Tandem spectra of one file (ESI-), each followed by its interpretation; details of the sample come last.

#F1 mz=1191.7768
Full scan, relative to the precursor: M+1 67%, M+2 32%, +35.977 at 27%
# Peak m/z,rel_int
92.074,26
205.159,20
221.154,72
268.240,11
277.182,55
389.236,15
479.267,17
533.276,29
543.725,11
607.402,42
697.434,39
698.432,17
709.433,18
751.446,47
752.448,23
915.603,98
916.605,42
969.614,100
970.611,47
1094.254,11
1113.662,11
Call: Tentative composition C73H107O13-. It comes off at 11.4 min. Collision energy 24.
Fragment ions: 969.614 = C59H85O11-; 915.603 = C56H83O10-; 751.446 = C44H63O10-; 709.433 = C42H61O9-; 697.434 = C41H61O9-; 479.267 = C26H39O8-; 277.182 = C17H25O3-; 221.154 = C14H21O2-; 205.159 = C14H21O-

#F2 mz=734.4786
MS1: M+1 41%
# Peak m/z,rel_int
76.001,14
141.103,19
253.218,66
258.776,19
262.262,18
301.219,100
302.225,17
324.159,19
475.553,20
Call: Likely the lipid PE 36:6 (C41H70NO8P, [M-H]-). It comes off at 11.4 min. Collision energy 24.
Fragment ions: 324.159 = C13H27NO6P-; 301.219 = C20H29O2-; 253.218 = C16H29O2-

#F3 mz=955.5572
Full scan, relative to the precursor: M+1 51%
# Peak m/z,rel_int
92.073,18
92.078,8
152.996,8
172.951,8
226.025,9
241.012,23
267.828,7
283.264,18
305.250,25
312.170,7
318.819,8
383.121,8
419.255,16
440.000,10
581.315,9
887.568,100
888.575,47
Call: Likely the lipid PI 38:3 (C47H85O13P, [M-H+HCOONa]-). This ion alone may not settle the call. It comes off at 11.5 min. Collision energy 24.
Fragment ions: 888.575 = C47H85O13P-•; 887.568 = C47H84O13P- (loss of CHNaO2); 419.255 = C19H41NaO6P-

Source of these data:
Organism: Homo sapiens
MS platform: Thermo Q Exactive Orbitrap
Study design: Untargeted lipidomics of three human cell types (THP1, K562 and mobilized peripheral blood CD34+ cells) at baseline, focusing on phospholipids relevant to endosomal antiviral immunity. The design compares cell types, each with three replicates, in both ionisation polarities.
This injection: strain: THP1; material: cultured cells; genotype: IFITM3 overexpression; chromatography: Reversed phase; ACQUITY UPLC HSS T3 (150 x 2.1mm,1.8um); group: THP1 Oe-IFITM3
Title: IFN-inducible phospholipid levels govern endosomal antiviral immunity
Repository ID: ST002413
